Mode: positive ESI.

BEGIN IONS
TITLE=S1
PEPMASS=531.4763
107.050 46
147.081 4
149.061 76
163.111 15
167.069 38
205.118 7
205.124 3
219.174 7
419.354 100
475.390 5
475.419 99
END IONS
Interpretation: [M+H]+ of C35H62O3; probably Irganox 1076, CCCCCCCCCCCCCCCCCCOC(=O)CCc1cc(C(C)(C)C)c(O)c(C(C)(C)C)c1 or a near isomer. Class: Fatty Acyls. Confidence 0.77. tR 8.2 min.
Assigned peaks: 475.419: C31H55O3+ loss of C4H8 | 419.354: C27H47O3+ | 219.174: C15H23O+ | 149.061: C9H9O2+ | 147.081: C10H11O+ | 107.050: C7H7O+
Structure candidates for C35H62O3 [M+H]+, most likely first: Irganox 1076, CCCCCCCCCCCCCCCCCCOC(=O)CCc1cc(C(C)(C)C)c(O)c(C(C)(C)C)c1 (77%) | something else (23%)

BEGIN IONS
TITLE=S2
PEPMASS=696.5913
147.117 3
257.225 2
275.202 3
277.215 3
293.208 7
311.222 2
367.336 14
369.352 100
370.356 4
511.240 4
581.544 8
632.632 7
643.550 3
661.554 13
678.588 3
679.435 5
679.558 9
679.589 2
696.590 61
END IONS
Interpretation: Likely formula C45H74O4 ([M+NH4]+, ion C45H78NO4+). Class: Steroids and steroid derivatives. Confidence 0.95. tR 8.4 min.
Assigned peaks: 696.590: precursor | 661.554: C45H73O3+ loss of H2O + NH3 | 369.352: C27H45+ | 367.336: C27H43+

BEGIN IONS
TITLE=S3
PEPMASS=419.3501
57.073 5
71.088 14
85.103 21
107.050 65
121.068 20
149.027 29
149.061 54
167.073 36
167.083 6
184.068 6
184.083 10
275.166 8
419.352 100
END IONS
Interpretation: The ion is C27H47O3+. This scan alone may not settle the call. Much of the strong signal is not assigned to this ion. tR 8.2 min.

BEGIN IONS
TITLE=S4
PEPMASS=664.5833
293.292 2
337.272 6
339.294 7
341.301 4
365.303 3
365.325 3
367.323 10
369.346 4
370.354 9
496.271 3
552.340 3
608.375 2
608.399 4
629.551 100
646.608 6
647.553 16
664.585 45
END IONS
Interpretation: Best ion formula, uncertain: C41H78NO5+. tR 8.3 min.
Assigned peaks: 664.585: precursor | 629.551: C41H73O4+ loss of H2O + NH3 | 367.323: C23H43O3+

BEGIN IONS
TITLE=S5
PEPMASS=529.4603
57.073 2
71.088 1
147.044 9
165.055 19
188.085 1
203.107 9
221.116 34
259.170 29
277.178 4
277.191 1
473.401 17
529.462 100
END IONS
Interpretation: The ion is C35H61O3+. Confidence 0.99. tR 8.4 min.
Assigned peaks: 529.462: precursor | 473.401: C31H53O3+ loss of C4H8 | 259.170: C17H23O2+ | 203.107: C13H15O2+ | 165.055: C9H9O3+ | 147.044: C9H7O2+

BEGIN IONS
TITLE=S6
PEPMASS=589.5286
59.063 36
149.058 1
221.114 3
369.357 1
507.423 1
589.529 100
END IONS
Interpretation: The ion is C37H69N2O3+. Another ion of the same compound would help confirm this. tR 8.2 min.

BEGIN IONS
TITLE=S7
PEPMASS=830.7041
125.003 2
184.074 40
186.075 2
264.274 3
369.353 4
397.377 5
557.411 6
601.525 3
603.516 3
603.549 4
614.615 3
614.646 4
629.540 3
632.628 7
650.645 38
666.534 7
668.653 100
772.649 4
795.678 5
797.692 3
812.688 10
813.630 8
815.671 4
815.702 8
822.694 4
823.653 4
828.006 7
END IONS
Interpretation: Neutral losses: C6H10O5 to 668.653, C6H12O6 to 650.645. tR 8.2 min.

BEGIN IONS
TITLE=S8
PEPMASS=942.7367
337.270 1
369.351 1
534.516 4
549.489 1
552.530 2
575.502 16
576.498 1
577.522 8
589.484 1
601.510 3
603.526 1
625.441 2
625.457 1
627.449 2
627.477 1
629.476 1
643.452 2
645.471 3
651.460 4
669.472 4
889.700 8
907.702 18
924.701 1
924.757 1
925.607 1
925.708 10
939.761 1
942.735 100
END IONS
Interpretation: Best ion formula, uncertain: C55H101NNaO9+. Another ion of the same compound would help confirm this. Confidence 0.69. tR 8.2 min.
Assigned peaks: 942.735: precursor | 925.708: C55H98NaO9+ loss of NH3 | 669.472: C39H66NaO7+ | 601.510: C38H67NO4+• | 577.522: C37H69O4+ | 552.530: C39H68O+• | 337.270: C19H38NaO3+

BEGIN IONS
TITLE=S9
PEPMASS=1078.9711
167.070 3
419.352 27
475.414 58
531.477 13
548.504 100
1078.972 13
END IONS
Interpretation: The ion is C70H128NO6+. Another ion of the same compound would help confirm this. Much of the strong signal is not assigned to this ion. tR 8.2 min.

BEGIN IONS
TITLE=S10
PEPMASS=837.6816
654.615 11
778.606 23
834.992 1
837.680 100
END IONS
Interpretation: Probably SM 42:1;O2, C47H95N2O6P, as [M+Na]+. Confidence 0.84. tR 8.3 min.
Assigned peaks: 837.680: precursor | 778.606: C44H86NNaO6P+ loss of C3H9N

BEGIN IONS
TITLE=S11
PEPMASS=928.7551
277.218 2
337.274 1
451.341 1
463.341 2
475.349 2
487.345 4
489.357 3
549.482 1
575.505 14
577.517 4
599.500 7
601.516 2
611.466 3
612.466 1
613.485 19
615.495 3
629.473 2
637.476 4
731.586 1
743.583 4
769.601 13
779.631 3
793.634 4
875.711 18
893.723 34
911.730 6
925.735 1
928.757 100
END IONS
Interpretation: Best ion formula, uncertain: C57H102NO8+. tR 8.3 min.
Assigned peaks: 928.757: precursor | 911.730: C57H99O8+ loss of NH3 | 893.723: C57H97O7+ loss of H2O + NH3 | 875.711: C57H95O6+ loss of 2 H2O + NH3 | 769.601: C48H81O7+ | 743.583: C46H79O7+ | 613.485: C39H65O5+ | 611.466: C39H63O5+ | 575.505: C37H67O4+ | 489.357: C30H49O5+ | 463.341: C28H47O5+ | 277.218: C18H29O2+

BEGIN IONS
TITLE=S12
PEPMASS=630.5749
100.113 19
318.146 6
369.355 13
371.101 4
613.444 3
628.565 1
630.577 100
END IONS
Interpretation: Best ion formula, uncertain: C39H77NNaO3+. Another ion of the same compound would help confirm this. tR 8.2 min.

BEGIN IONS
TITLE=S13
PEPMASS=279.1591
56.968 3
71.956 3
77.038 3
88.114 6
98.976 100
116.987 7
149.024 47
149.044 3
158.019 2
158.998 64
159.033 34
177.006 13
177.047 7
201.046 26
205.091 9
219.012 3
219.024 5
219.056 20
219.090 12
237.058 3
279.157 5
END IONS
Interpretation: Reads as calcium adduct ion (CaC10H27N2O4+). Confidence 0.73. tR 8.4 min.

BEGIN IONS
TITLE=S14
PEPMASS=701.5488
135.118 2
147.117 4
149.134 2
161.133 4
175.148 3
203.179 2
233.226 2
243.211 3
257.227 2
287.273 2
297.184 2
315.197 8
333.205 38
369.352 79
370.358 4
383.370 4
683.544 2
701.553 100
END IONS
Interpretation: Probably CE 18:3;O2, C45H74O4, as [M+Na]+. Another ion of the same compound would help confirm this. Confidence 0.83. tR 8.4 min.
Assigned peaks: 701.553: precursor | 383.370: C28H47+ | 315.197: C20H27O3+ | 161.133: C12H17+ | 147.117: C11H15+

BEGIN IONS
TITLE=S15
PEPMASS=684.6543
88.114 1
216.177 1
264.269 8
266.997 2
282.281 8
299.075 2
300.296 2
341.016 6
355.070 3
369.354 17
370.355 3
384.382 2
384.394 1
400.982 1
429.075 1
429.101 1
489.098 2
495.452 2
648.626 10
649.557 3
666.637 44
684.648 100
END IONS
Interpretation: Tentatively the lipid Cer 42:0;O4 (C42H85NO5, [M+H]+). This scan alone may not settle the call. Confidence 0.51. tR 8.5 min.
Assigned peaks: 684.648: precursor | 666.637: C42H84NO4+ loss of H2O | 369.354: C27H45+ | 282.281: C18H36NO+ | 264.269: C18H34N+

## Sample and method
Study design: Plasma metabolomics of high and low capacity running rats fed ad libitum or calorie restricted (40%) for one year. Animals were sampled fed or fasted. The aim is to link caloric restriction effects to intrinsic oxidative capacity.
Run type: pooled QC
Method: reversed phase LC-QTOF
Dataset: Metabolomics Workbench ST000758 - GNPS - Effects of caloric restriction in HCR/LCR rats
